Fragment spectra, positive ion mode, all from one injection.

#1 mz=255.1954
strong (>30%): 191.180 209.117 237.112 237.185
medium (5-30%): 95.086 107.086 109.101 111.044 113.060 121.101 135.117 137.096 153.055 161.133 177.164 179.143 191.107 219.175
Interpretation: Composition C15H27O3+; not identified further. RT = 250 s.
Fragment ions: 95.086 C7H11+ | 107.086 C8H11+ | 109.101 C8H13+ | 111.044 C6H7O2+ | 113.060 C6H9O2+ | 121.101 C9H13+ | 135.117 C10H15+ | 137.096 C9H13O+ | 161.133 C12H17+ loss of C3H10O3 | 177.164 C13H21+ loss of C2H6O3 | 179.143 C12H19O+ loss of C3H8O2 | 191.180 C14H23+ loss of CH2O2 + H2O | 219.175 C15H23O+ loss of 2 H2O | 237.185 C15H25O2+ loss of H2O

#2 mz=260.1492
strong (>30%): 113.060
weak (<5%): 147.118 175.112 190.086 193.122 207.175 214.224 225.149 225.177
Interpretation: Tentative composition C12H22NO5+. RT = 236 s.
Fragment ions: 113.060 C6H9O2+
Possible structures for C12H18O5 [M+NH4]+ (probability): C=C(C)C(=O)OCCOCCOC(=O)C(=C)C 0.14 | none of these 0.86

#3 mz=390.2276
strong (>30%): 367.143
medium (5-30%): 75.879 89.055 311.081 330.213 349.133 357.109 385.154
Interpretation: Composition C22H32NO5+; not identified further. This scan alone may not settle the call. Much of the strong signal is not assigned to this ion. RT = 251 s

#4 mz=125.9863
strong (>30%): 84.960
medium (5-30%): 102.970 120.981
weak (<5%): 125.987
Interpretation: Reads as calcium adduct ion (CaC3H4NO2+). RT = 226 s

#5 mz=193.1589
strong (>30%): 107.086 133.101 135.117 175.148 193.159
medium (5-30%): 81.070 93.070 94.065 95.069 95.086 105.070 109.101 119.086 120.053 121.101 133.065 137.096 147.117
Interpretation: C13H21O+; most likely C13H20O as [M+H]+. No structure assigned. RT = 218 s.
Fragment ions: 81.070 C6H9+ | 93.070 C7H9+ | 95.086 C7H11+ loss of C6H10O | 105.070 C8H9+ loss of C5H12O | 107.086 C8H11+ loss of C5H10O | 109.101 C8H13+ loss of C5H8O | 119.086 C9H11+ loss of C4H10O | 121.101 C9H13+ loss of C4H8O | 133.101 C10H13+ loss of C3H8O | 135.117 C10H15+ loss of C3H6O | 137.096 C9H13O+ loss of C4H8 | 147.117 C11H15+ loss of C2H6O | 175.148 C13H19+ loss of H2O | 193.159 C13H21O+ precursor
Possible structures for C13H20O [M+H]+ (probability): Ionone, CC(=O)C=CC1C(C)=CCCC1(C)C 0.09 | 1-(3-methyl-6-prop-1-en-2-ylcyclohex-2-en-1-yl)propan-2-one, C=C(C)C1CCC(C)=CC1CC(C)=O 0.05 | pseudoionone, CC(=O)C=CC=C(C)CCC=C(C)C 0.04 | none of these 0.82

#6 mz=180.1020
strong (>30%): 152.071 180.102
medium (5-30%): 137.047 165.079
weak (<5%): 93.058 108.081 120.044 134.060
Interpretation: Tentatively ethyl 4-(methylamino)benzoate, CCOC(=O)c1ccc(NC)cc1 (C10H13NO2, [M+H]+). Class: Benzene and substituted derivatives. RT = 221 s.
Fragment ions: 120.044 C7H6NO+ loss of C3H8O | 137.047 C7H7NO2+• | 152.071 C8H10NO2+ loss of C2H4 | 165.079 C9H11NO2+• | 180.102 C10H14NO2+ precursor
Possible structures for C10H13NO2 [M+H]+ (probability): ethyl 4-(methylamino)benzoate, CCOC(=O)c1ccc(NC)cc1 0.54 | none of these 0.46

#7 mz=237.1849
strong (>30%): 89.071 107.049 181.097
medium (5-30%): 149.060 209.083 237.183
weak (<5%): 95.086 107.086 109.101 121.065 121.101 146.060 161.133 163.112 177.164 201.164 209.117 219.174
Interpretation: C15H25O2+; most likely C15H24O2 as [M+H]+. No structure assigned. Much of the strong signal is not assigned to this ion. RT = 252 s

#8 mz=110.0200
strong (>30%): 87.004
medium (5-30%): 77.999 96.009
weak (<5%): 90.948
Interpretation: Reads as magnesium adduct ion (MgC2H4N3O+). This scan alone may not settle the call. RT = 236 s

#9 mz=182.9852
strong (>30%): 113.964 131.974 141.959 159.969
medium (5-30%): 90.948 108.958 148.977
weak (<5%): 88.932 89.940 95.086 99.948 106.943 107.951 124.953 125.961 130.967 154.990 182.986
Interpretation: Likely inorganic or metal-containing ion. RT = 240 s

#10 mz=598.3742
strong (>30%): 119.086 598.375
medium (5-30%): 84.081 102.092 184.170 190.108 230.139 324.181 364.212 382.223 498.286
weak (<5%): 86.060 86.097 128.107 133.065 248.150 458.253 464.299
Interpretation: Tentative formulas, best first: C35H52NO7+ (score 0.79, explains 97%). Assuming C35H52NO7+: main product ions: 498.286 C29H40NO6+, 458.253 C26H36NO6+, 382.223 C20H32NO6+, 364.212 C20H30NO5+, 324.181 C17H26NO5+, 248.150 C11H22NO5+, 230.139 C11H20NO4+, 190.108 C8H16NO4+, 184.170 C11H22NO+, 133.065 C9H9O+, 119.086 C9H11+. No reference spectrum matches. RT = 250 s

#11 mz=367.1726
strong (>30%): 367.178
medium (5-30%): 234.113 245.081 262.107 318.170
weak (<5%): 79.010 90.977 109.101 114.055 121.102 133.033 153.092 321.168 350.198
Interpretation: Neutral losses: CH2O2 to 321.168. Low-mass fragments fit 114.055 C5H8NO2+. No formula scored well. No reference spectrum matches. RT = 246 s

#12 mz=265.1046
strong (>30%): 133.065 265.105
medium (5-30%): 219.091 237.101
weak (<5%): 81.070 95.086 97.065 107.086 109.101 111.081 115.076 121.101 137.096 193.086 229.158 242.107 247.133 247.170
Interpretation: Tentative composition C12H18NaO5+. This ion alone may not settle the call. RT = 235 s

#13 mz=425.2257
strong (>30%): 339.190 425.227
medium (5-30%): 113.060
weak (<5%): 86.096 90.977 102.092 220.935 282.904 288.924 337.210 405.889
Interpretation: C19H34N2NaO7+; most likely C19H34N2O7 as [M+Na]+. No structure assigned. Class: Carboxylic acids and derivatives. RT = 225 s.
Fragment ions: 86.096 C5H12N+ | 113.060 C6H9O2+ | 337.210 C16H30N2NaO4+ loss of C3H4O3 | 339.190 C15H28N2NaO5+ loss of C4H6O2 | 425.227 C19H34N2NaO7+ precursor
Possible structures for C19H34N2O7 [M+Na]+ (probability): C=C(C)C(=O)OCCOC(=O)NCC(C)(C)CC(C)CCNC(=O)OCCO 0.11 | C=C(C)C(=O)OCCOC(=O)NCCC(C)CC(C)(C)CNC(=O)OCCO 0.09 | C=C(C)C(=O)OCCOC(=O)NCC(C)CC(C)(C)CCNC(=O)OCCO (in silico) 0.07 | C=C(C)C(=O)OCCOC(=O)NCCC(C)(C)CC(C)CNC(=O)OCCO (in silico) 0.06 | none of these 0.67

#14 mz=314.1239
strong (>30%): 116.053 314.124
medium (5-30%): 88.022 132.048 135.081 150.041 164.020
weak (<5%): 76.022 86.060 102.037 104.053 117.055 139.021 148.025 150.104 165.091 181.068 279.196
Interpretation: Tentative formulas, best first: C15H24NO2S2+ (score 0.70, explains 93%). The first would be C15H23NO2S2 as [M+H]+. Assuming C15H24NO2S2+: peaks explained: 181.068 C10H13OS+, 165.091 C10H13O2+, 164.020 C5H10NOS2+, 150.041 C5H12NS2+, 135.081 C9H11O+, 132.048 C5H10NOS+, 116.053 C5H10NS+, 88.022 C3H6NS+. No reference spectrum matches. RT = 244 s

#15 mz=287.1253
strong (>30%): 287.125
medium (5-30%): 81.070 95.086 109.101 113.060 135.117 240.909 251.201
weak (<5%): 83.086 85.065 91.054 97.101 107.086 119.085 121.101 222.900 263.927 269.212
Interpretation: Tentative composition C15H20NaO4+. RT = 223 s.
Fragment ions: 81.070 C6H9+ | 83.086 C6H11+ | 85.065 C5H9O+ | 91.054 C7H7+ | 95.086 C7H11+ | 97.101 C7H13+ | 107.086 C8H11+ | 109.101 C8H13+ | 113.060 C6H9O2+ | 119.085 C9H11+ | 121.101 C9H13+ | 135.117 C10H15+ | 287.125 C15H20NaO4+ precursor

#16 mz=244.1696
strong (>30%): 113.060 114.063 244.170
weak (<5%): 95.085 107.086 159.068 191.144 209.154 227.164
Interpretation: Tentative composition C16H22NO+. RT = 233 s

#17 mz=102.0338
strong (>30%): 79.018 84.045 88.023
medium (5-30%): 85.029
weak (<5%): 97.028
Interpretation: Tentative composition C7H4N+. This ion alone may not settle the call. Much of the strong signal is not assigned to this ion. RT = 236 s

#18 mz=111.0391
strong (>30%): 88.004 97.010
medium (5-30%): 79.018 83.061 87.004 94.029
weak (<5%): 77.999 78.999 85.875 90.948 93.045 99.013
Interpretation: No formula scored well. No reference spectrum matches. RT = 249 s

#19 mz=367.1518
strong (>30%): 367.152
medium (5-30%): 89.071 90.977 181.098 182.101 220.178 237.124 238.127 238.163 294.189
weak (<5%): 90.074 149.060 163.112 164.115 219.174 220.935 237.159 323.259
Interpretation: Composition C20H24NaO5+; not identified further. This ion alone may not settle the call. RT = 251 s

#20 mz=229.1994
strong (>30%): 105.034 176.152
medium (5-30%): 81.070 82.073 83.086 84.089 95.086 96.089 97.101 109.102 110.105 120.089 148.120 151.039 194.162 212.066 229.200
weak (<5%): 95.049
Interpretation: Composition C13H26NO2+; not identified further. What was isolated is the M+1 isotope of that ion. RT = 229 s

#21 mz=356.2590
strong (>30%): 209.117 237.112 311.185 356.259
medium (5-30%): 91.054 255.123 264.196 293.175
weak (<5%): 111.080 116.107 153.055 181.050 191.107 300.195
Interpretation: Tentative composition C23H34NO2+. This scan alone may not settle the call. RT = 250 s

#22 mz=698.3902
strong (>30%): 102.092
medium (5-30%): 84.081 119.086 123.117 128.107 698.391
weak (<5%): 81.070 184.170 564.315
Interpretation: Tentative formulas, best first: C39H56NO10+ (score 0.61, explains 100%). Assuming C39H56NO10+: fragments: 128.107 C7H14NO+, 123.117 C9H15+, 119.086 C9H11+, 102.092 C5H12NO+, 84.081 C5H10N+, 81.070 C6H9+. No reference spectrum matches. RT = 253 s

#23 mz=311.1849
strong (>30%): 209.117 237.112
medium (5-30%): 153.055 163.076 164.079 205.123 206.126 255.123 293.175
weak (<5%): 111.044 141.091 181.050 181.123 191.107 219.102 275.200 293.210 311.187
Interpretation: Tentative composition C17H27O5+. RT = 252 s.
Fragment ions: 153.055 C8H9O3+ | 163.076 C10H11O2+ | 191.107 C12H15O2+ | 205.123 C13H17O2+ | 209.117 C12H17O3+ | 237.112 C13H17O4+ loss of C4H10O | 255.123 C13H19O5+ loss of C4H8 | 293.175 C17H25O4+ loss of H2O | 311.187 C17H27O5+ precursor

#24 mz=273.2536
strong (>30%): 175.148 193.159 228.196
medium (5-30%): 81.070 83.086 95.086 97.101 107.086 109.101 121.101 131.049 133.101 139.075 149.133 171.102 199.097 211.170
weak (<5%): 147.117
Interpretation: Neutral losses: C2H7N to 228.196. Low-mass fragments fit 109.101 C8H13+, 97.101 C7H13+, 95.086 C7H11+, 83.086 C6H11+, 81.070 C6H9+. Tentative formulas, best first: C15H33N2O2+ (score 0.10, explains 66%). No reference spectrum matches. RT = 227 s

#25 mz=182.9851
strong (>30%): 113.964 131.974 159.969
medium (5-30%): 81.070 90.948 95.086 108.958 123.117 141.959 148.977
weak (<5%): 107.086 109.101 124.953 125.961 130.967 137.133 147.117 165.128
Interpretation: Likely inorganic or metal-containing ion. RT = 220 s

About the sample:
Species: Homo sapiens
MS platform: Q Exactive
Extract: methanol-water (1:1)
Method: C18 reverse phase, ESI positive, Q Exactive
Material: tooth powder
Clinical group: no disease reported
Dataset: phase2 1000 teeth
